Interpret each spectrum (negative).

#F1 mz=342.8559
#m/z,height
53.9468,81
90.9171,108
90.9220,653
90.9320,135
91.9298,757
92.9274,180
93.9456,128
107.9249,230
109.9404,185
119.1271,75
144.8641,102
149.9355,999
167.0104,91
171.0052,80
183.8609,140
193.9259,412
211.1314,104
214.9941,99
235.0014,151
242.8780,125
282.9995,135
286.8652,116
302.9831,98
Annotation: Likely inorganic or metal-containing ion. Retention time: 11.0 min. CE 40.

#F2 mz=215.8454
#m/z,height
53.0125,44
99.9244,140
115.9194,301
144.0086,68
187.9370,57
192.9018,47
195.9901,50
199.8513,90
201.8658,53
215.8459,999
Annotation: Likely inorganic or metal-containing ion. Retention time: 11.0 min. CE 40.

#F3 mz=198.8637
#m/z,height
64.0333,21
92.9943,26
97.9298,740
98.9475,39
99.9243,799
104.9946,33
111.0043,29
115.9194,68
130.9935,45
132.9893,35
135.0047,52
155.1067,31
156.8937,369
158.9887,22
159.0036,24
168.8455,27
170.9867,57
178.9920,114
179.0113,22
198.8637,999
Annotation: Likely inorganic or metal-containing ion. Retention time: 11.1 min. CE 40.

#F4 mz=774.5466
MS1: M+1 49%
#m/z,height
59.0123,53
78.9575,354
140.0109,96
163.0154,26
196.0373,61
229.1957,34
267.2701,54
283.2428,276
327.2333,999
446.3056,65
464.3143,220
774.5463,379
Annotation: Tentatively the lipid PE O-40:7 (C45H78NO7P, [M-H]-). Retention time: 11.2 min. CE 40.
Peak formulas, by exact mass: 140.0109: C2H7NO4P- | 196.0373: C5H11NO5P- | 267.2701: C18H35O- | 283.2428: C21H31- | 327.2333: C22H31O2- | 464.3143: C23H47NO6P- | 774.5463: precursor

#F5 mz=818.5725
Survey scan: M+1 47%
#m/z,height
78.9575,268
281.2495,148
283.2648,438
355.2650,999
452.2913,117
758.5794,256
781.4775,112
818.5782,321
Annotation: Tentatively the lipid PE 42:6 (C47H82NO8P, [M-H]-). Retention time: 11.3 min. CE 40.
Peak formulas, by exact mass: 283.2648: C18H35O2- | 355.2650: C24H35O2- | 818.5782: precursor

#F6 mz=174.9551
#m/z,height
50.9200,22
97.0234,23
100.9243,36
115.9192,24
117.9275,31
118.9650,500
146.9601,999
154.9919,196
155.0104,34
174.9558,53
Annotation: Likely inorganic or metal-containing ion. Retention time: 11.3 min. CE 40.

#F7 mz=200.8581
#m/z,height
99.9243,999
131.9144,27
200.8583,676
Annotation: Likely inorganic or metal-containing ion. Retention time: 11.4 min. CE 40.

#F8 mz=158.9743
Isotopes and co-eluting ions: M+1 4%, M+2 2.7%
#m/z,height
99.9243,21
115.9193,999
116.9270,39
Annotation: Likely inorganic or metal-containing ion. Retention time: 11.4 min. CE 40.

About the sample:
Source: Mus musculus
MS platform: Thermo Q Exactive Plus Orbitrap
Study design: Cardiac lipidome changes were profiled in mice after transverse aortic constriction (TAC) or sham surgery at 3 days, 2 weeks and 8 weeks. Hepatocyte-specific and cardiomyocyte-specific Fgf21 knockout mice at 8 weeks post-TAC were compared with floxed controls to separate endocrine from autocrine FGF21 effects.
Time: 2 weeks post-surgery
Method: negative ion mode, reversed phase C18
Material: heart
Treatment: sham surgery (control)
Genotype: Fgf21 floxed control (wild type)
Study: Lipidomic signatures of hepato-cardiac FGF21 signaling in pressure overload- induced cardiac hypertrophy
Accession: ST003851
